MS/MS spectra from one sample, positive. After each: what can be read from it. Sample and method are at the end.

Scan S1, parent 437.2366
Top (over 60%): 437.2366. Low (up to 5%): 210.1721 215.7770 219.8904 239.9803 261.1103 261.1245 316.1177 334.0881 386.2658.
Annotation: Best ion formula, uncertain: C18H38NaO10+. Another ion of the same compound would help confirm this. Energy setting: 15.

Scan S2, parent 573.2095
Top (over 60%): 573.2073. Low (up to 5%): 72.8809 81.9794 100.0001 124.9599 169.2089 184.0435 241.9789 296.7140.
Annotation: Best ion formula, uncertain: C28H33N2O11+. This scan alone may not settle the call. Energy setting: 10.

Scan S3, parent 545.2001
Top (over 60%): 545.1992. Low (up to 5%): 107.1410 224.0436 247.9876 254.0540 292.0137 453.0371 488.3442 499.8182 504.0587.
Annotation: Ion formula C26H34NaO11+; adduct and structure open. This scan alone may not settle the call. Energy setting: 10.

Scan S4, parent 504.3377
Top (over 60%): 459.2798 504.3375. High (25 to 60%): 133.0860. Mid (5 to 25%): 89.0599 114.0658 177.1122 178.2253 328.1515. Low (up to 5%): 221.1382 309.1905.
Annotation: Losses from the precursor: C2H7N to 459.2798. Small ions: 133.0860 C6H13O3+, 89.0599 C4H9O2+. Commonly read as 133.0860 (polyethylene glycol unit), 89.0599 (polyethylene glycol unit), though other structures fit. Energy setting: 15.

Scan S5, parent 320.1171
Top (over 60%): 320.1172 [C13H22NO6S+ (precursor)]. High (25 to 60%): 203.1157 238.0903 [C12H16NO2S+ loss of CH6O4] 279.0800 284.0956 [C13H18NO4S+ loss of 2 H2O]. Mid (5 to 25%): 256.1006 [C12H18NO3S+ loss of CH2O2 + H2O] 274.1111 [C12H20NO4S+ loss of CH2O2] 278.0455 297.0162 297.0885.
Annotation: Best ion formula, uncertain: C13H22NO6S+. This scan alone may not settle the call. Energy setting: 15.

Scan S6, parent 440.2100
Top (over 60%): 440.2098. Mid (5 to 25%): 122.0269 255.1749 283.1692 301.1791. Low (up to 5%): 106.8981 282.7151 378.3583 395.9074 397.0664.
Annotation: Best ion formula, uncertain: C22H34NO6S+. Energy setting: 15.

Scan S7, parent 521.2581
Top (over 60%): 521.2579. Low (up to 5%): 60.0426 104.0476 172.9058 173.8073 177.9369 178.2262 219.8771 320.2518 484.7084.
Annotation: Best ion formula, uncertain: C22H42NaO12+. Another ion of the same compound would help confirm this. Energy setting: 10.

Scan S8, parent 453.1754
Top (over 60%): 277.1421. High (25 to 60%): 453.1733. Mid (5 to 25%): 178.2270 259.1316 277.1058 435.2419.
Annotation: Best ion formula, uncertain: C22H29O10+. This scan alone may not settle the call. Energy setting: 15.

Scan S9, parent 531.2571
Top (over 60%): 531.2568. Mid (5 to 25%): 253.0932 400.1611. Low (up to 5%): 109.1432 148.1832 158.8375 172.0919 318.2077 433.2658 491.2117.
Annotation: Best ion formula, uncertain: C25H35N6O7+. This scan alone may not settle the call. Energy setting: 10.

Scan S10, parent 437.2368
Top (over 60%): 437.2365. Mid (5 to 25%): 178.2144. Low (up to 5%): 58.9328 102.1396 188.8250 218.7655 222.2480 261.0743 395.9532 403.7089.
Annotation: Best ion formula, uncertain: C18H38NaO10+. Another ion of the same compound would help confirm this. Energy setting: 15.

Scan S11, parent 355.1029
Top (over 60%): 179.0705 [C10H11O3+ loss of C6H8O6]. Mid (5 to 25%): 331.9164. Low (up to 5%): 308.9006.
Annotation: C16H19O9+; most likely C16H18O9 as [M+H]+. No structure assigned. Energy setting: 15.

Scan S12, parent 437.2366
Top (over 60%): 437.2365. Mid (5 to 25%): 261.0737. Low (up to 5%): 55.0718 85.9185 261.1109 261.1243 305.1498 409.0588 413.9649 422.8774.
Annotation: Best ion formula, uncertain: C18H38NaO10+. Another ion of the same compound would help confirm this. Energy setting: 15.

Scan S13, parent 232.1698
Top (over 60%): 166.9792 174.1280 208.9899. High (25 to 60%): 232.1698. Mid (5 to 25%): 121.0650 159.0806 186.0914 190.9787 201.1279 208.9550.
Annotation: Best ion formula, uncertain: C15H22NO+. Much of the strong signal is not assigned to this ion. Energy setting: 30.

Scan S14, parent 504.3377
Top (over 60%): 459.2794 [C20H43O11+ loss of C2H7N] 504.3370 [C22H50NO11+ (precursor)]. Mid (5 to 25%): 89.0597 [C4H9O2+] 133.0858 [C6H13O3+] 177.1121 [C8H17O4+]. Low (up to 5%): 155.1425 [C10H19O+] 265.1641 [C12H25O6+] 283.7888 420.8733 447.2099.
Annotation: Best ion formula, uncertain: C22H50NO11+. Energy setting: 15.
Possible structures for C22H46O11 [M+NH4]+ (probability): CCOCCOCCOCCOCCOCCOCCOCCOCCOCCOCCO, p=0.43; something else, p=0.57

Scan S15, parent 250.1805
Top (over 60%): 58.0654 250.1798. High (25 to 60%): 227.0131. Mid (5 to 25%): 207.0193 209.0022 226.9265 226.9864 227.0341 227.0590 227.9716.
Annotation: C15H24NO2+; most likely C15H23NO2 as [M+H]+. No structure assigned. Energy setting: 15.

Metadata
Study organism: Homo sapiens
Study: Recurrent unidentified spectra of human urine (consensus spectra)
